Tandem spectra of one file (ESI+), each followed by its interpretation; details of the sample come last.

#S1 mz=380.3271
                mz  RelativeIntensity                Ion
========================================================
           69.0706                  8            C5H9+
           83.0861                 13           C6H11+
           86.0970                  4
           97.1020                  5           C7H13+
          166.1592                  8         C11H20N+
          217.8761                  5
          217.9025                 14
          222.2214                100 C15H28N+ loss of C7H14N2O2
          291.7849                  3
          303.3465                  3
          311.2689                  3
          335.3053                 66
          363.3040                  4
          380.3274                 21        precursor
Interpretation: C22H42N3O2+; most likely C22H41N3O2 as [M+H]+. No structure assigned. tR 5.0 min.

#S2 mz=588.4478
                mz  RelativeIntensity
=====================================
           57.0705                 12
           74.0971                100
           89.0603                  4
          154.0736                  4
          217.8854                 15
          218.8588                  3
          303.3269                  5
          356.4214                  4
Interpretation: Fragments with one fitting formula: 74.0971 C4H12N+. Ranked ion formulas (unconfirmed): C32H62NO8+ 0.19. tR 5.1 min.

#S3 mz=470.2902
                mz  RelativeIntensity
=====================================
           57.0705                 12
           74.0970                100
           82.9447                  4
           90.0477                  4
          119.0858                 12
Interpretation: Ranked ion formulas (unconfirmed): C28H40NO5+ 0.78. Top candidate: [M+H]+ of C28H39NO5. Under C28H40NO5+: main product ions: 119.0858 C9H11+, 74.0970 C4H12N+, 57.0705 C4H9+. tR 5.1 min.

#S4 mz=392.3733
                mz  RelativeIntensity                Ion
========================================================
           57.0706                 27            C4H9+
           74.0970                100          C4H12N+
          180.1732                  6
          197.8609                  6
          207.1128                  8
          218.0612                  6
          218.1422                 11
          218.1678                 18
          250.1785                  9
          264.1939                 11
          303.3367                  9
          308.1968                 16
          355.3779                  6
          374.2413                  6
Interpretation: Ion formula probably C22H50NO4+. tR 5.1 min.

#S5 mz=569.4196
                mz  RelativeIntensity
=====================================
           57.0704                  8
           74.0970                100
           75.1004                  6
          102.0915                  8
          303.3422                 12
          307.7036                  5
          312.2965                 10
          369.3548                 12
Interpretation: Fragments with one fitting formula: 102.0915 C5H12NO+, 74.0970 C4H12N+, 57.0704 C4H9+. tR 5.2 min.

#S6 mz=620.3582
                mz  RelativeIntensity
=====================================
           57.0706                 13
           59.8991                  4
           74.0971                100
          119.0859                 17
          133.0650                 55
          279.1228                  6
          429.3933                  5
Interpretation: Ranked ion formulas (unconfirmed): C37H50NO7+ 0.74. Top candidate: [M+H]+ of C37H49NO7. Under C37H50NO7+: fragment formulas: 279.1228 C15H19O5+, 133.0650 C9H9O+, 119.0859 C9H11+, 74.0971 C4H12N+, 57.0706 C4H9+. tR 5.3 min.

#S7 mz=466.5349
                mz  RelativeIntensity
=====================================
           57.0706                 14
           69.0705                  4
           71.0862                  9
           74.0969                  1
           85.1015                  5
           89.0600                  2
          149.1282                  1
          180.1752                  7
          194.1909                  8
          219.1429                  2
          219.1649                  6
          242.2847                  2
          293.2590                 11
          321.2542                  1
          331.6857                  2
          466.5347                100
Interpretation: Ion formula probably C32H68N+. tR 5.3 min.

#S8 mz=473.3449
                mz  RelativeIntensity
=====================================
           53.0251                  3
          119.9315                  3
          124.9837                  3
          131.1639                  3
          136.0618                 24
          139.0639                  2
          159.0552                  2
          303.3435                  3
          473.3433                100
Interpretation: Ion formula C24H50NaO7+; adduct and structure open. Another ion of the same compound would help confirm this. tR 5.3 min.

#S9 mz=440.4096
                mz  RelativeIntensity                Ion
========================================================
           57.0704                 12            C4H9+
           62.0606                 35          C2H8NO+
           81.0704                  5            C6H9+
           84.0809                 11          C5H10N+
           85.0653                 15           C5H9O+
          102.0916                 37         C5H12NO+
          123.1167                 11           C9H15+
          217.2245                 11
          217.2515                 11
          266.7904                  3
          283.2632                 82 C18H35O2+ loss of C9H19NO
          300.2892                 13
          303.3160                  6
          340.3206                100
          440.4088                 67        precursor
Interpretation: C27H54NO3+; most likely C27H53NO3 as [M+H]+. No structure assigned. tR 5.4 min.
Chance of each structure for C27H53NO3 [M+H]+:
CCCCCCCCCCCCCCCC(=O)OCCN1C(C)(C)CC(O)CC1(C)C (in silico), p=0.20
none of these, p=0.80

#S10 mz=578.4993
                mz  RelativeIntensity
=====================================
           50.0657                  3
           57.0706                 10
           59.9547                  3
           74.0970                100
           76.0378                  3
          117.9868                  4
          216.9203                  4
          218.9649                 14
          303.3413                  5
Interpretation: Fragments with one fitting formula: 74.0970 C4H12N+. Ranked ion formulas (unconfirmed): C32H68NO7+ 0.26. tR 5.4 min.

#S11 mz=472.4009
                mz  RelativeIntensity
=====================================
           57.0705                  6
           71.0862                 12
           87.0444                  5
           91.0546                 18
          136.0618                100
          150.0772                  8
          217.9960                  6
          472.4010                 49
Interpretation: Fragments with one fitting formula: 136.0618 C5H6N5+, 91.0546 C7H7+, 71.0862 C5H11+. Ranked ion formulas (unconfirmed): C28H50N5O+ 0.10. tR 5.5 min.

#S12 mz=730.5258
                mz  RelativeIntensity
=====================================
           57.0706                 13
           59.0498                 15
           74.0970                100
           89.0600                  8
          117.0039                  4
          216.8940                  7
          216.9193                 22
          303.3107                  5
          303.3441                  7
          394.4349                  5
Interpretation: Ranked ion formulas (unconfirmed): C43H72NO8+ 0.57. Top candidate: [M+H]+ of C43H71NO8. Under C43H72NO8+: fragment formulas: 74.0970 C4H12N+, 59.0498 C3H7O+, 57.0706 C4H9+. tR 5.5 min.

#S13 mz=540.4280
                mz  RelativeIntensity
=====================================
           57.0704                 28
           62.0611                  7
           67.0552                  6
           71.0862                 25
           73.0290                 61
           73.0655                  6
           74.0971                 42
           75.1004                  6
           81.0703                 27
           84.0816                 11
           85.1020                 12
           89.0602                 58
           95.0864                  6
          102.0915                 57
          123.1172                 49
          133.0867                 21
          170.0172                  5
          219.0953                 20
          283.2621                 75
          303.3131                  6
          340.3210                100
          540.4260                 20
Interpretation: Fragments with one fitting formula: 133.0867 C6H13O3+, 123.1172 C9H15+, 102.0915 C5H12NO+, 89.0602 C4H9O2+, 81.0703 C6H9+, 74.0971 C4H12N+, 73.0290 C3H5O2+, 71.0862 C5H11+, 57.0704 C4H9+. tR 5.5 min.

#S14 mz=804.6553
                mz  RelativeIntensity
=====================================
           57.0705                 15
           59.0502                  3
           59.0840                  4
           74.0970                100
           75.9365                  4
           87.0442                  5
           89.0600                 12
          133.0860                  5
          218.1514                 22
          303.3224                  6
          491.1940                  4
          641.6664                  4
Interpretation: Fragments with one fitting formula: 133.0860 C6H13O3+, 89.0600 C4H9O2+, 74.0970 C4H12N+, 57.0705 C4H9+. tR 5.5 min.

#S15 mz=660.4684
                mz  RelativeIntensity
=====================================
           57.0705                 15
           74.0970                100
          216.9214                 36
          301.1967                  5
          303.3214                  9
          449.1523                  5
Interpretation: Fragments with one fitting formula: 74.0970 C4H12N+, 57.0705 C4H9+. tR 5.5 min.

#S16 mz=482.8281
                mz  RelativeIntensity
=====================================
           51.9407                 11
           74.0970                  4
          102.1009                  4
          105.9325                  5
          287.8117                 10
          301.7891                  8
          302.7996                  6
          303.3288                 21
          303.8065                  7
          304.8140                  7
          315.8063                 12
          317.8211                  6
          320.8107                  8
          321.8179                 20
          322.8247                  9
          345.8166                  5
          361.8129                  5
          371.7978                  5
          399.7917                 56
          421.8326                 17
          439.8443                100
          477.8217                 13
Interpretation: Reads as inorganic or metal-containing ion. tR 5.5 min.

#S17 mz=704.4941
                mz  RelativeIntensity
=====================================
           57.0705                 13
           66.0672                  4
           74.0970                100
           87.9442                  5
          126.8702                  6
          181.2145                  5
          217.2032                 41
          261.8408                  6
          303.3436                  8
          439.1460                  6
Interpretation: Fragments with one fitting formula: 74.0970 C4H12N+, 57.0705 C4H9+. tR 5.5 min.

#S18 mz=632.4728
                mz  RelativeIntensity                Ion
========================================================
           56.0833                  5
           57.0706                 55            C4H9+
           59.0498                 18           C3H7O+
           61.8914                  4
           71.0861                 58           C5H11+
           74.0970                 28
           85.1016                 43           C6H13+
           87.0446                 84          C4H7O2+
           89.0600                 34
           91.0547                100            C7H7+
           99.1173                  5           C7H15+
          103.0755                  5         C5H11O2+
          111.9879                  4
          131.0699                 15         C6H11O3+
          131.0931                  4
          133.0857                 12
          175.0959                 10
          218.2329                 22
          303.3372                  6
          526.4504                  5
Interpretation: Ion formula probably C34H66NO9+. The call may need more than this one scan. tR 5.6 min.

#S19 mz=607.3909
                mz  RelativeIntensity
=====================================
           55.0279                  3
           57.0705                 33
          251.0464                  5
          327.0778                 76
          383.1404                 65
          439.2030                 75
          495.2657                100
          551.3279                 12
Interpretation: C38H56O4P+; most likely C38H55O4P as [M+H]+. No structure assigned. tR 5.7 min.

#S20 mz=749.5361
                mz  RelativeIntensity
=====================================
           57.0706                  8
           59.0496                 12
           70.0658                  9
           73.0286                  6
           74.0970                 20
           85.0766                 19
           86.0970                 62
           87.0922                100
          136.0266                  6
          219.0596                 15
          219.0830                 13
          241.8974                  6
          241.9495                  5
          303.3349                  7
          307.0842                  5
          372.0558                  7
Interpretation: Fragments with one fitting formula: 87.0922 C4H11N2+, 86.0970 C5H12N+, 85.0766 C4H9N2+, 74.0970 C4H12N+, 73.0286 C3H5O2+, 70.0658 C4H8N+, 59.0496 C3H7O+. tR 5.7 min.

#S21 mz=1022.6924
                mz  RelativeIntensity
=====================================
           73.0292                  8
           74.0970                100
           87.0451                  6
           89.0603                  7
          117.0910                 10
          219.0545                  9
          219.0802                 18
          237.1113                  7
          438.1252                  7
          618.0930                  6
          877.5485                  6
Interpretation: Fragments with one fitting formula: 117.0910 C6H13O2+, 89.0603 C4H9O2+, 74.0970 C4H12N+. tR 5.7 min.

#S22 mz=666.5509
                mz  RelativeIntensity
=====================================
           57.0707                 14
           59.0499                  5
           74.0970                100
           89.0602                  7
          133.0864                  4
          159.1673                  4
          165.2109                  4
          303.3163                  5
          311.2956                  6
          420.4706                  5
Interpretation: Ranked ion formulas (unconfirmed): C36H76NO9+ 0.63. Under C36H76NO9+: peaks explained: 311.2956 C20H39O2+, 59.0499 C3H7O+, 57.0707 C4H9+. tR 5.8 min.

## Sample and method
Source: Staphylococcus
MS platform: Q Exactive HF
Preparation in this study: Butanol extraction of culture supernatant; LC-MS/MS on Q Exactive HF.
Medium: TSB
Data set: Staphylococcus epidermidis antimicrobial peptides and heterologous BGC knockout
